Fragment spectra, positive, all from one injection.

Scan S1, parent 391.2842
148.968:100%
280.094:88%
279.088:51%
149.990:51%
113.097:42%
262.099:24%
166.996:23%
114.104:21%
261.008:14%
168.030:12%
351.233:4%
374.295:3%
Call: Tentative composition C24H39O4+. A better scan would help confirm this. Some main peaks are unassigned, so the spectrum may be mixed. Eluted at 11.3 min.

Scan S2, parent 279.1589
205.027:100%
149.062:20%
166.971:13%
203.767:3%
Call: Composition C16H23O4+; not identified further. A better scan would help confirm this. Some main peaks are unassigned, so the spectrum may be mixed. Eluted at 11.3 min.

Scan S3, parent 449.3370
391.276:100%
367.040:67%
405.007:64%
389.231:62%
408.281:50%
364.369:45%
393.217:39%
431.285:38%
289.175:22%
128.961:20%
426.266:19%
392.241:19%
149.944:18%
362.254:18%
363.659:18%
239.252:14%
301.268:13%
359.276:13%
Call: Tentative composition C26H45N2O4+. A better scan would help confirm this. Some main peaks are unassigned, so the spectrum may be mixed. Eluted at 11.4 min.

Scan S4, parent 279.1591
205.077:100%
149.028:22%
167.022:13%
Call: Composition C16H23O4+; not identified further. A better scan would help confirm this. Some main peaks are unassigned, so the spectrum may be mixed. Eluted at 11.5 min.

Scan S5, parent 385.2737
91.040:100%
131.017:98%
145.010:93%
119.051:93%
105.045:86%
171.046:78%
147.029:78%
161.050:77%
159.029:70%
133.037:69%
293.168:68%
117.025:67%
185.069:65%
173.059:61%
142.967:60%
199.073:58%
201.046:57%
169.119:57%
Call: Composition C25H37O3+; not identified further. A better scan would help confirm this. Some main peaks are unassigned, so the spectrum may be mixed. Eluted at 11.6 min.

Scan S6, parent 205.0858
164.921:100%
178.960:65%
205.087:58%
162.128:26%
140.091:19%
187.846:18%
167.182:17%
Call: Likely inorganic or metal-containing ion. (p = 0.80). Eluted at 11.6 min.

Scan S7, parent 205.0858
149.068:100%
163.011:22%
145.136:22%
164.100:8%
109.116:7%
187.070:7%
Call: Likely inorganic or metal-containing ion. A better scan would help confirm this. (p = 0.78). Eluted at 11.6 min.

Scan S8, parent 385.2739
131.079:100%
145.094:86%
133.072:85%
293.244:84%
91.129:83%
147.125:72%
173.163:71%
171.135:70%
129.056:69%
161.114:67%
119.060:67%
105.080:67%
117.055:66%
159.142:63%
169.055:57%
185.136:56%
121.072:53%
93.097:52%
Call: Composition C25H37O3+; not identified further. A better scan would help confirm this. Some main peaks are unassigned, so the spectrum may be mixed. Eluted at 11.7 min.

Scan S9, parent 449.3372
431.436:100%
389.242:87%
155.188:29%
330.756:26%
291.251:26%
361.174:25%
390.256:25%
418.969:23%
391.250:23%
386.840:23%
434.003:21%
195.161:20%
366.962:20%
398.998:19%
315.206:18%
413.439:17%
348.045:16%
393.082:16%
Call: Tentative composition C26H45N2O4+. A better scan would help confirm this. Some main peaks are unassigned, so the spectrum may be mixed. Eluted at 11.7 min.

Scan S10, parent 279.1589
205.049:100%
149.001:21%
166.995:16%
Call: Composition C16H23O4+; not identified further. A better scan would help confirm this. Some main peaks are unassigned, so the spectrum may be mixed. Eluted at 11.8 min.

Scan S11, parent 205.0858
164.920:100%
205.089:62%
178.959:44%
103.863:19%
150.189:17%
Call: Likely inorganic or metal-containing ion. A better scan would help confirm this. (p = 0.78). Eluted at 11.9 min.

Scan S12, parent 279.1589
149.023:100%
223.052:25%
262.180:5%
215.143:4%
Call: [M+H]+ of C16H22O4; a weak lead is Dibutyl phthalate, CCCCOC(=O)c1ccccc1C(=O)OCCCC or something close to it. (p = 0.59). Eluted at 12.0 min.
Chance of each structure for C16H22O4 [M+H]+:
- Dibutyl phthalate, CCCCOC(=O)c1ccccc1C(=O)OCCCC: 59%
- Diisobutyl phthalate, CC(C)COC(=O)c1ccccc1C(=O)OCC(C)C: 9%
- Octyl hydrogen phthalate, CCCCCCCCOC(=O)c1ccccc1C(=O)O: 4%
- other: 28%
Annotated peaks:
- 149.023 C8H5O3+

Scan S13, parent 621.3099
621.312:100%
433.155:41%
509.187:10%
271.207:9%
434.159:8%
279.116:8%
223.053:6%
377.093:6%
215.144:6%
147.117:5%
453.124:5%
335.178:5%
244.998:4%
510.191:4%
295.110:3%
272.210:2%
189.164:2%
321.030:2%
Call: Ion C33H51O7P2+, likely [M+H]+ of C33H50O7P2; structure open. A better scan would help confirm this. (p = 0.87). Eluted at 12.0 min.
Chance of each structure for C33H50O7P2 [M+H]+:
- CC(C)(C)c1ccc(OP2OCC3(CO2)COP(=O)(Oc2ccc(C(C)(C)C)cc2C(C)(C)C)OC3)c(C(C)(C)C)c1: 29%
- CC(C)(C)c1ccc(OP2(=O)OCC3(CO2)COP(=O)(c2ccc(C(C)(C)C)cc2C(C)(C)C)OC3)c(C(C)(C)C)c1 (in silico): 3%
- other: 68%
Annotated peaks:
- 147.117 C11H15+
- 189.164 C14H21+
- 215.144 C15H19O+
- 223.053 C11H12O3P+
- 244.998 C5H11O7P2+
- 271.207 C19H27O+
- 279.116 C15H20O3P+
- 295.110 C15H20O4P+
- 377.093 C15H23O7P2+
- 433.155 C19H31O7P2+
- 453.124 C21H27O7P2+
- 509.187 C25H35O7P2+
- 621.312 C33H51O7P2+ precursor

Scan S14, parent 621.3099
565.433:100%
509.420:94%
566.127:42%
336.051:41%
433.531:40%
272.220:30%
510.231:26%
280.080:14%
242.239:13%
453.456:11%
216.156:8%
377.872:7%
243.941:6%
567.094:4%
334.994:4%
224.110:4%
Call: Composition C33H51O7P2+; not identified further. A better scan would help confirm this. Some main peaks are unassigned, so the spectrum may be mixed. Eluted at 12.0 min.

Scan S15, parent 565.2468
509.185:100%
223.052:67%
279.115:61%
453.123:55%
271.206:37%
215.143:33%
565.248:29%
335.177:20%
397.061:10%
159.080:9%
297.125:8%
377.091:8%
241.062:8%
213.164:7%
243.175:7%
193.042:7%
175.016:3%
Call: Tentative composition C29H43O7P2+. (p = 0.58). Eluted at 12.0 min.
Annotated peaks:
- 159.080 C11H11O+
- 213.164 C16H21+
- 215.143 C15H19O+
- 223.052 C11H12O3P+
- 241.062 C11H14O4P+
- 243.175 C17H23O+
- 271.206 C19H27O+
- 279.115 C15H20O3P+
- 297.125 C15H22O4P+
- 335.177 C19H28O3P+
- 377.091 C15H23O7P2+
- 397.061 C17H19O7P2+
- 453.123 C21H27O7P2+
- 509.185 C25H35O7P2+ (loss of C4H8)
- 565.248 C29H43O7P2+ precursor

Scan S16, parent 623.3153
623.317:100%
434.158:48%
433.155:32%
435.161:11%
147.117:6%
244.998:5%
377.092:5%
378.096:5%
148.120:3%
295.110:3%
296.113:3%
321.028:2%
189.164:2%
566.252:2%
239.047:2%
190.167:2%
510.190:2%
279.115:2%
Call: Tentative composition C33H51O7P2+. The selected precursor is its M+2 isotope peak. Eluted at 12.1 min.

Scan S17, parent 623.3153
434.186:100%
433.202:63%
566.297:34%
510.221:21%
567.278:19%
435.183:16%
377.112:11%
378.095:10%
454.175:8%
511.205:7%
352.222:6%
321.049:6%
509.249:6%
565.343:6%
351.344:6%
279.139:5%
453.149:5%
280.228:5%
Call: Tentative composition C33H51O7P2+. The selected precursor is its M+2 isotope peak. Eluted at 12.1 min.

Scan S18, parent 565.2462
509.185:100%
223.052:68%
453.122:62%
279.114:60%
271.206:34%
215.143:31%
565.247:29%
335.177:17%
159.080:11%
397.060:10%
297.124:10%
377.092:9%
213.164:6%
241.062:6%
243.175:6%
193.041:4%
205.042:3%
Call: Tentative composition C29H43O7P2+. (p = 0.58). Eluted at 12.2 min.
Annotated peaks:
- 159.080 C11H11O+
- 213.164 C16H21+
- 215.143 C15H19O+
- 223.052 C11H12O3P+
- 241.062 C11H14O4P+
- 243.175 C17H23O+
- 271.206 C19H27O+
- 279.114 C15H20O3P+
- 297.124 C15H22O4P+
- 335.177 C19H28O3P+
- 377.092 C15H23O7P2+
- 397.060 C17H19O7P2+
- 453.122 C21H27O7P2+
- 509.185 C25H35O7P2+ (loss of C4H8)
- 565.247 C29H43O7P2+ precursor

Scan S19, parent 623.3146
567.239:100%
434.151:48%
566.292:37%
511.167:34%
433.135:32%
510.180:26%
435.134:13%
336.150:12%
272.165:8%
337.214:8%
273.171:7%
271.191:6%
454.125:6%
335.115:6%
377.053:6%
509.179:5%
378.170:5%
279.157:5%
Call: Tentative composition C33H51O7P2+. The selected precursor is its M+2 isotope peak. Eluted at 12.2 min.

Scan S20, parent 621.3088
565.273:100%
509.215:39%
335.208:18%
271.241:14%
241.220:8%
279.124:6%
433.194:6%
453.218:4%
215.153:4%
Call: Composition C33H51O7P2+; not identified further. A better scan would help confirm this. Some main peaks are unassigned, so the spectrum may be mixed. Eluted at 12.3 min.

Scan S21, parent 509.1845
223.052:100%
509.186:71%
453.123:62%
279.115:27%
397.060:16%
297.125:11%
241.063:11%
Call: Likely metal adduct ion. (p = 0.66). Eluted at 12.3 min.

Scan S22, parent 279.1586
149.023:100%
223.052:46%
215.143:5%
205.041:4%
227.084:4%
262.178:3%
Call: [M+H]+ of C16H22O4; a weak lead is Dibutyl phthalate, CCCCOC(=O)c1ccccc1C(=O)OCCCC or something close to it. (p = 0.60). Eluted at 12.3 min.
Chance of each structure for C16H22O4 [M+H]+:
- Dibutyl phthalate, CCCCOC(=O)c1ccccc1C(=O)OCCCC: 60%
- Diisobutyl phthalate, CC(C)COC(=O)c1ccccc1C(=O)OCC(C)C: 9%
- Octyl hydrogen phthalate, CCCCCCCCOC(=O)c1ccccc1C(=O)O: 4%
- other: 27%
Annotated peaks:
- 149.023 C8H5O3+
- 215.143 C15H19O+ (loss of CH2O2 + H2O)

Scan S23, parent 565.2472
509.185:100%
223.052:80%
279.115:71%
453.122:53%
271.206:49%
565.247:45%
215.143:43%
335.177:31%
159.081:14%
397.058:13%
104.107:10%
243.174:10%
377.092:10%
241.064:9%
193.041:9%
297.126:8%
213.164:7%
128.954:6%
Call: Tentative composition C29H43O7P2+. (p = 0.58). Eluted at 12.4 min.
Annotated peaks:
- 159.081 C11H11O+
- 213.164 C16H21+
- 215.143 C15H19O+
- 223.052 C11H12O3P+
- 243.174 C17H23O+
- 271.206 C19H27O+
- 279.115 C15H20O3P+
- 297.126 C15H22O4P+
- 335.177 C19H28O3P+
- 377.092 C15H23O7P2+
- 397.058 C17H19O7P2+
- 453.122 C21H27O7P2+
- 509.185 C25H35O7P2+ (loss of C4H8)
- 565.247 C29H43O7P2+ precursor

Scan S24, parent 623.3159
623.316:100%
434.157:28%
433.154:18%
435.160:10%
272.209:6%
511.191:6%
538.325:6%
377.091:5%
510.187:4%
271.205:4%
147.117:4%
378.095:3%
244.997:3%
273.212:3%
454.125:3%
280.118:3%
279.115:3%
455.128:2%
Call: Tentative composition C33H51O7P2+. The selected precursor is its M+2 isotope peak. Eluted at 12.4 min.

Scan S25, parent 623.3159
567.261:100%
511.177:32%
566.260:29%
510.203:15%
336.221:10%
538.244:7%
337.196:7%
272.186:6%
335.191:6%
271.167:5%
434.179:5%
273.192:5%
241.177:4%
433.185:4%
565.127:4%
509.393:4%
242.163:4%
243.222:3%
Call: Ion C33H51O7P2+, likely [M+H]+ of C33H50O7P2; structure open. The selected precursor is its M+2 isotope peak. (p = 0.79). Eluted at 12.4 min.

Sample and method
Species: Homo sapiens
Acquired on: LTQ Orbitrap Velos
Strain: Huh7 cell line
Treatment: mock infection
Method: positive ion mode lipidomics, LC-MS/MS
Time: 24 h post infection
Material: cultured cells (lipid extract)
Dataset: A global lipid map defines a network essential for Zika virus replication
